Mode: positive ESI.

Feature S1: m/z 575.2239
strong (>30%): 365.1387 337.1027 [C18H18NaO5+] 261.1093 [C13H18NaO4+]
medium (5-30%): 366.1339 338.1131 262.1205 233.0852 280.9958 365.0406 234.0759
-> Likely formula C31H36O9 ([M+Na]+, ion C31H36NaO9+). Estimated probability 0.76. Retention time: 1.0 min.

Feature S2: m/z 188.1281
strong (>30%): 170.1169 [C9H16NO2+ loss of H2O] 188.1266 [precursor]
medium (5-30%): 105.0328 95.0534 169.1364 109.0666 [C7H9O+ loss of C2H9NO2] 171.1209 111.0778 170.0840 181.9232
-> Likely formula C9H17NO3 ([M+H]+, ion C9H18NO3+). Estimated probability 0.75. Retention time: 1.0 min.
Structure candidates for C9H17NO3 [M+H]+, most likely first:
- Hyacinthacine A4, CC1CCC2C(O)C(O)C(CO)N12, p=17%
- 8-methyl-2,3,5,6,7,8a-hexahydro-1H-indolizine-1,2,8-triol, CC1(O)CCCN2CC(O)C(O)C21, p=3%
- not listed, p=80%

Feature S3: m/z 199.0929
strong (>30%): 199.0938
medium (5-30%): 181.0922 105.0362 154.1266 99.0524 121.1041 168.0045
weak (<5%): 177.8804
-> Tentative composition C8H16NaO4+. Another ion of the same compound would help confirm this. Retention time: 1.1 min.

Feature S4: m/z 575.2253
strong (>30%): 365.1360 337.1056
medium (5-30%): 261.1064 366.1429 365.0694 [C20H13O7+] 262.1242 338.0824 233.0779 [C11H14NaO4+]
weak (<5%): 155.1191 317.1092
-> Likely formula C31H36O9 ([M+Na]+, ion C31H36NaO9+). Estimated probability 0.75. Retention time: 1.1 min.

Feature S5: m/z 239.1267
strong (>30%): 163.0770 [C10H11O2+ loss of C3H8O2]
medium (5-30%): 105.0357 164.0781 117.0913 [C6H13O2+ loss of C7H6O2] 95.0870 [C7H11+ loss of C6H8O4] 226.1833 194.0417
weak (<5%): 192.1450 138.1006 176.0924
-> Likely formula C13H18O4 ([M+H]+, ion C13H19O4+). Likely class: Benzene and substituted derivatives. A better scan would help confirm this. Estimated probability 0.93. Retention time: 1.1 min.
Structure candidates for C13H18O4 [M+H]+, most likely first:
- 1-(2-hydroxypropoxy)propan-2-yl benzoate, CC(O)COCC(C)OC(=O)c1ccccc1, p=17%
- 1-(1-hydroxypropan-2-yloxy)propan-2-yl benzoate, CC(CO)OCC(C)OC(=O)c1ccccc1, p=8%
- 2-(2-hydroxypropoxy)propyl benzoate, CC(O)COC(C)COC(=O)c1ccccc1, p=8%
- 3-(3-hydroxypropoxy)propyl benzoate, O=C(OCCCOCCCO)c1ccccc1, p=5%
- 2-(1-hydroxypropan-2-yloxy)propyl benzoate, CC(CO)OC(C)COC(=O)c1ccccc1, p=4%
- not listed, p=58%

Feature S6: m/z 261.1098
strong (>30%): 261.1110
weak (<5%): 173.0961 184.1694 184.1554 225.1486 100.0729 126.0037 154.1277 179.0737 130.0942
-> Tentative composition C13H18NaO4+. Another ion of the same compound would help confirm this. Retention time: 1.2 min.

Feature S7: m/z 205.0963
strong (>30%): 188.0706 [C11H10NO2+ loss of NH3] 205.0959 [precursor]
medium (5-30%): 189.0721 146.0592 [C9H8NO+ loss of C2H5NO] 187.0909 104.0291 159.0943 169.1096 170.0632 144.0829
-> [M+H]+ of C11H12N2O2, probably Tryptophan, NC(Cc1c[nH]c2ccccc12)C(=O)O. Likely class: Indoles and derivatives. A better scan would help confirm this. Estimated probability 0.72. Retention time: 1.2 min.
Structure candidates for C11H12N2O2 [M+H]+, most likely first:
- Tryptophan, NC(Cc1c[nH]c2ccccc12)C(=O)O, p=72%
- not listed, p=28%

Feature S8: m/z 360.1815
strong (>30%): 163.0755 [C10H11O2+ loss of C10H15NO3]
medium (5-30%): 164.0800 233.0675 239.0744 149.0519 157.0839 343.1571 [C20H23O5+ loss of NH3] 263.0837 193.0758 203.0189
-> [M+NH4]+ of C20H22O5; a weak lead is Di(propylene glycol) dibenzoate, CC(COCC(C)OC(=O)c1ccccc1)OC(=O)c1ccccc1 or something close to it. A better scan would help confirm this. Estimated probability 0.60. Retention time: 1.2 min.
Structure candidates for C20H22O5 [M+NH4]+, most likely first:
- Di(propylene glycol) dibenzoate, CC(COCC(C)OC(=O)c1ccccc1)OC(=O)c1ccccc1, p=26%
- 2-(2-benzoyloxypropoxy)propyl benzoate, CC(COC(=O)c1ccccc1)OCC(C)OC(=O)c1ccccc1, p=9%
- 2-(1-benzoyloxypropan-2-yloxy)propyl benzoate, CC(COC(=O)c1ccccc1)OC(C)COC(=O)c1ccccc1, p=8%
- 3-(3-benzoyloxypropoxy)propyl benzoate, O=C(OCCCOCCCOC(=O)c1ccccc1)c1ccccc1, p=6%
- not listed, p=51%

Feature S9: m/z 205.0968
strong (>30%): 188.0709 [C11H10NO2+ loss of NH3] 205.0967 [precursor]
medium (5-30%): 105.0355 146.0565 159.0794 189.0707 191.0995 144.0455 [C9H6NO+ loss of C2H7NO] 187.9608 190.0646
-> Likely formula C11H12N2O2 ([M+H]+, ion C11H13N2O2+). A better scan would help confirm this. Estimated probability 0.82. Retention time: 1.2 min.

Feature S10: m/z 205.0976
strong (>30%): 188.0728 [C11H10NO2+ loss of NH3]
medium (5-30%): 205.1003 146.0546 159.0921 [C10H11N2+ loss of CH2O2] 188.0189
weak (<5%): 189.0744 130.1228
-> Likely formula C11H12N2O2 ([M+H]+, ion C11H13N2O2+). A better scan would help confirm this. Estimated probability 0.92. Retention time: 1.3 min.
Structure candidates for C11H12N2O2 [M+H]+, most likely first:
- 2-(1H-indol-3-ylmethylamino)acetic acid, O=C(O)CNCc1c[nH]c2ccccc12, p=12%
- Tryptophan, NC(Cc1c[nH]c2ccccc12)C(=O)O, p=12%
- Isotryptophan, NC(Cc1cc2ccccc2[nH]1)C(=O)O, p=7%
- not listed, p=69%

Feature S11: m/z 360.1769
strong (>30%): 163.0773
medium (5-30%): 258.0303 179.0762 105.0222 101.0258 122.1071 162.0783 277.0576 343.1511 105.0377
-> The ion is C20H26NO5+. A better scan would help confirm this. Much of the strong signal is not assigned to this ion. Retention time: 1.3 min.

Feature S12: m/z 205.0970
strong (>30%): 188.0723 [C11H10NO2+ loss of NH3] 205.0994 [precursor]
medium (5-30%): 146.0609 [C9H8NO+ loss of C2H5NO] 188.1216 187.0974 189.1303 111.0787 [C7H11O+ loss of C4H2N2O]
weak (<5%): 171.0664 147.0714 159.0891
-> [M+H]+ of C11H12N2O2, probably Tryptophan, NC(Cc1c[nH]c2ccccc12)C(=O)O. Estimated probability 0.72. Retention time: 1.3 min.
Structure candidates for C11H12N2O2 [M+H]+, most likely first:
- Tryptophan, NC(Cc1c[nH]c2ccccc12)C(=O)O, p=72%
- 2-(1H-indol-3-ylmethylamino)acetic acid, O=C(O)CNCc1c[nH]c2ccccc12, p=5%
- not listed, p=23%

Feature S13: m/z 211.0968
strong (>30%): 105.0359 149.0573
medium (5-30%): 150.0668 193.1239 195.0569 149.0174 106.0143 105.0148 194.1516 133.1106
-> The ion is C11H15O4+. A better scan would help confirm this. Much of the strong signal is not assigned to this ion. Retention time: 1.3 min.

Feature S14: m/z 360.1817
strong (>30%): 163.0751 [C10H11O2+ loss of C10H15NO3]
medium (5-30%): 164.0757 261.1187 202.1289 333.0974 109.0618 94.8718 127.0290 343.1947 196.0249 [C8H6NO5+ loss of C12H20]
-> Likely Di(propylene glycol) dibenzoate, CC(COCC(C)OC(=O)c1ccccc1)OC(=O)c1ccccc1 or a close isomer (C20H22O5, [M+NH4]+). Likely class: Benzene and substituted derivatives. A better scan would help confirm this. Estimated probability 0.78. Retention time: 1.3 min.
Structure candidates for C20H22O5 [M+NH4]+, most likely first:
- Di(propylene glycol) dibenzoate, CC(COCC(C)OC(=O)c1ccccc1)OC(=O)c1ccccc1, p=46%
- 2-(2-benzoyloxypropoxy)propyl benzoate, CC(COC(=O)c1ccccc1)OCC(C)OC(=O)c1ccccc1, p=19%
- 2-(1-benzoyloxypropan-2-yloxy)propyl benzoate, CC(COC(=O)c1ccccc1)OC(C)COC(=O)c1ccccc1, p=9%
- 3-(3-benzoyloxypropoxy)propyl benzoate, O=C(OCCCOCCCOC(=O)c1ccccc1)c1ccccc1, p=8%
- not listed, p=18%

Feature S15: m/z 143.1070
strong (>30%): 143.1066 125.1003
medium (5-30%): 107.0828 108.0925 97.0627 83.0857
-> The ion is C8H15O2+. A better scan would help confirm this. Retention time: 1.3 min.

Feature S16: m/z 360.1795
strong (>30%): 163.0740 [C10H11O2+ loss of C10H15NO3]
medium (5-30%): 235.0538 300.0900 221.1331 [C17H17+ loss of C3H9NO5] 156.0757 243.0889 183.0987 164.0635 164.0762 188.0733
-> Tentative composition C20H26NO5+. Estimated probability 0.51. Retention time: 1.3 min.

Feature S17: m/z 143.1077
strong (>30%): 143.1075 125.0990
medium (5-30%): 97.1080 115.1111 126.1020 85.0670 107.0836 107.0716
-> The ion is C8H15O2+. A better scan would help confirm this. Retention time: 1.4 min.

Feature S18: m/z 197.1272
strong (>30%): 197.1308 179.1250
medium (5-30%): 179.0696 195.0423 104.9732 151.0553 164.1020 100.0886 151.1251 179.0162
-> The ion is C10H17N2O2+. A better scan would help confirm this. Retention time: 1.4 min.

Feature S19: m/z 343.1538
strong (>30%): 163.0746 [C10H11O2+ loss of C10H12O3] 183.0997 [C10H15O3+ loss of C10H8O2]
medium (5-30%): 105.0335 [C7H5O+] 164.0816 274.1359 155.0869 [C12H11+ loss of C8H12O5] 163.0388 [C9H7O3+ loss of C11H16O2] 183.0639 [C9H11O4+ loss of C11H12O]
weak (<5%): 197.1226 99.0756
-> [M+H]+ of C20H22O5; best candidate, uncertain: Di(propylene glycol) dibenzoate, CC(COCC(C)OC(=O)c1ccccc1)OC(=O)c1ccccc1. Likely class: Benzene and substituted derivatives. Estimated probability 0.55. Retention time: 1.5 min.
Structure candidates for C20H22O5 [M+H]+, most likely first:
- Di(propylene glycol) dibenzoate, CC(COCC(C)OC(=O)c1ccccc1)OC(=O)c1ccccc1, p=55%
- 2-(2-benzoyloxypropoxy)propyl benzoate, CC(COC(=O)c1ccccc1)OCC(C)OC(=O)c1ccccc1, p=20%
- 3-(3-benzoyloxypropoxy)propyl benzoate, O=C(OCCCOCCCOC(=O)c1ccccc1)c1ccccc1, p=6%
- 2-(1-benzoyloxypropan-2-yloxy)propyl benzoate, CC(COC(=O)c1ccccc1)OC(C)COC(=O)c1ccccc1, p=6%
- not listed, p=13%

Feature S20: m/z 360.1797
strong (>30%): 163.0747 [C10H11O2+ loss of C10H15NO3]
medium (5-30%): 164.0824 105.0308 330.1216 107.0402 343.1433 233.1821 342.1105 352.9178 337.0601
-> Tentative composition C20H26NO5+. Estimated probability 0.75. Retention time: 1.5 min.

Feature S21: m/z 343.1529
strong (>30%): 163.0752 [C10H11O2+ loss of C10H12O3]
medium (5-30%): 164.0783 183.0997 [C10H15O3+ loss of C10H8O2] 105.0329 [C7H5O+]
weak (<5%): 343.1506 [precursor]
-> [M+H]+ of C20H22O5; best candidate, uncertain: Di(propylene glycol) dibenzoate, CC(COCC(C)OC(=O)c1ccccc1)OC(=O)c1ccccc1. Likely class: Benzene and substituted derivatives. A better scan would help confirm this. Estimated probability 0.54. Retention time: 1.5 min.
Structure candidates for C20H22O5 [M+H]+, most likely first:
- Di(propylene glycol) dibenzoate, CC(COCC(C)OC(=O)c1ccccc1)OC(=O)c1ccccc1, p=54%
- 2-(2-benzoyloxypropoxy)propyl benzoate, CC(COC(=O)c1ccccc1)OCC(C)OC(=O)c1ccccc1, p=18%
- 3-(3-benzoyloxypropoxy)propyl benzoate, O=C(OCCCOCCCOC(=O)c1ccccc1)c1ccccc1, p=6%
- 2-(1-benzoyloxypropan-2-yloxy)propyl benzoate, CC(COC(=O)c1ccccc1)OC(C)COC(=O)c1ccccc1, p=6%
- not listed, p=16%

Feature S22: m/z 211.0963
strong (>30%): 149.0606 [C9H9O2+ loss of C2H6O2]
medium (5-30%): 105.0354 [C7H5O+ benzoyl] 211.0970 [precursor] 139.0997 105.0166 [C3H5O4+ loss of C8H10] 111.0512
weak (<5%): 177.0578 137.0562 167.0164 148.9862
-> [M+H]+ of C11H14O4, probably 2-(2-Hydroxyethoxy)ethyl benzoate, O=C(OCCOCCO)c1ccccc1. Likely class: Benzene and substituted derivatives. A better scan would help confirm this. Estimated probability 0.70. Retention time: 1.5 min.
Structure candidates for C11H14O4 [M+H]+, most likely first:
- 2-(2-Hydroxyethoxy)ethyl benzoate, O=C(OCCOCCO)c1ccccc1, p=70%
- not listed, p=30%

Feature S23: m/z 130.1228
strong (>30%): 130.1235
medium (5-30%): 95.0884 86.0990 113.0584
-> The ion is C7H16NO+. A better scan would help confirm this. Retention time: 1.5 min.

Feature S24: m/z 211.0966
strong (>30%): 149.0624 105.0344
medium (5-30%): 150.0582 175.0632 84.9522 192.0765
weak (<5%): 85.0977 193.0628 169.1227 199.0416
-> The ion is C11H15O4+. A better scan would help confirm this. Much of the strong signal is not assigned to this ion. Retention time: 1.5 min.

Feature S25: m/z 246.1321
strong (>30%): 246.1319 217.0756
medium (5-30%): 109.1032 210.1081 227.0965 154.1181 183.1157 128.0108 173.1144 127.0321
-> Tentative composition C11H20NO5+. A better scan would help confirm this. Much of the strong signal is not assigned to this ion. Retention time: 1.5 min.

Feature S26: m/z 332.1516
strong (>30%): 149.0592 [C9H9O2+ loss of C9H13NO3]
medium (5-30%): 150.0690 133.0163 122.0688 295.1581 171.1559 150.0511 188.0865 149.0021 277.0679
-> The ion is C18H22NO5+. A better scan would help confirm this. Estimated probability 0.96. Retention time: 1.5 min.

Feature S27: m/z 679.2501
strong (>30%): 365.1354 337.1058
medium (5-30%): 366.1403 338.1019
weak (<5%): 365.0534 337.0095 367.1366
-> Tentative composition C35H35N8O5S+. A better scan would help confirm this. Estimated probability 0.54. Retention time: 1.5 min.
Structure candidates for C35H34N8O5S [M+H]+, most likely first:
- [C-]#[N+]C(=Cc1cc2c(s1)-c1ccc(N(C)CCOC(=O)NCc3ccc(COc4nc(N)nc5nc[nH]c45)cc3)cc1C2(C)C)C(=O)OC, p=14%
- COC(=O)C(C#N)=Cc1cc2c(s1)-c1ccc(N(C)CCOC(=O)NCc3ccc(COc4nc(N)nc5nc[nH]c45)cc3)cc1C2(C)C, p=7%
- not listed, p=79%

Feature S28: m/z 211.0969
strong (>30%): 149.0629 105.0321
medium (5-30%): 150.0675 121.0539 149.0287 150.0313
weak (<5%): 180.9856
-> The ion is C11H15O4+. A better scan would help confirm this. Retention time: 1.5 min.

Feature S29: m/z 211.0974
strong (>30%): 149.0614 [C9H9O2+ loss of C2H6O2] 105.0352 [C7H5O+ benzoyl]
medium (5-30%): 211.0965 [precursor] 149.0213 105.0103 151.0710 128.9454 116.9436 148.9761
weak (<5%): 188.9885
-> [M+H]+ of C11H14O4, probably 2-(2-Hydroxyethoxy)ethyl benzoate, O=C(OCCOCCO)c1ccccc1. A better scan would help confirm this. Estimated probability 0.76. Retention time: 1.5 min.
Structure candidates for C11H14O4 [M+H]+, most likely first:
- 2-(2-Hydroxyethoxy)ethyl benzoate, O=C(OCCOCCO)c1ccccc1, p=76%
- not listed, p=24%

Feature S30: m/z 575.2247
strong (>30%): 337.1088 [C20H17O5+] 365.1355 261.1093 [C13H18NaO4+]
medium (5-30%): 366.1358 262.1116 338.1106 233.0809 260.0897 458.0523 232.1676
-> Likely formula C31H36O9 ([M+Na]+, ion C31H36NaO9+). Estimated probability 0.76. Retention time: 1.6 min.

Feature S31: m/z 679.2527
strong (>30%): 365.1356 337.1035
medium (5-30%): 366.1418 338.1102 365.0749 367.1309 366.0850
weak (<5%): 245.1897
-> Ranked ion formulas (unconfirmed): C33H43O15+ (95% of fragment height). Retention time: 1.6 min.

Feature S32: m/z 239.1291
strong (>30%): 163.0769 [C10H11O2+ loss of C3H8O2]
medium (5-30%): 164.0765 105.0413 109.0409 163.0276
weak (<5%): 124.1558 117.0979
-> Likely formula C13H18O4 ([M+H]+, ion C13H19O4+). Likely class: Benzene and substituted derivatives. A better scan would help confirm this. Estimated probability 0.93. Retention time: 1.6 min.
Structure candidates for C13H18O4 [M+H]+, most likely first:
- 1-(2-hydroxypropoxy)propan-2-yl benzoate, CC(O)COCC(C)OC(=O)c1ccccc1, p=30%
- 3-(3-hydroxypropoxy)propyl benzoate, O=C(OCCCOCCCO)c1ccccc1, p=11%
- 2-(2-hydroxypropoxy)propyl benzoate, CC(O)COC(C)COC(=O)c1ccccc1, p=5%
- 1-(1-hydroxypropan-2-yloxy)propan-2-yl benzoate, CC(CO)OCC(C)OC(=O)c1ccccc1, p=5%
- 2-(1-hydroxypropan-2-yloxy)propyl benzoate, CC(CO)OC(C)COC(=O)c1ccccc1, p=3%
- not listed, p=46%

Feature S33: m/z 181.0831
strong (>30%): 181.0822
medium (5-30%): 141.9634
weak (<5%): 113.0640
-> The ion is C8H14NaO3+. Another ion of the same compound would help confirm this. Retention time: 1.6 min.

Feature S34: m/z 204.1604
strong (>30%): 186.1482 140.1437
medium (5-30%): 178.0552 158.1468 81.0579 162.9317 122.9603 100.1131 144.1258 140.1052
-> Ranked ion formulas (unconfirmed): C10H22NO3+ (49% of fragment height). The first would be C10H21NO3 as [M+H]+. Assuming C10H22NO3+: fragments: 186.1482 C10H20NO2+, 140.1437 C9H18N+, 100.1131 C6H14N+. Neutral losses: CH2O2 + H2O to 140.1437. Retention time: 1.7 min.

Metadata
Species: Homo sapiens
MS platform: maXis
Clinical group: deceased
Treatment: decomposition of donor body outdoors
Material: skin swab
Method: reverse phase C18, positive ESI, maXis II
Extract: 80% methanol
Dataset: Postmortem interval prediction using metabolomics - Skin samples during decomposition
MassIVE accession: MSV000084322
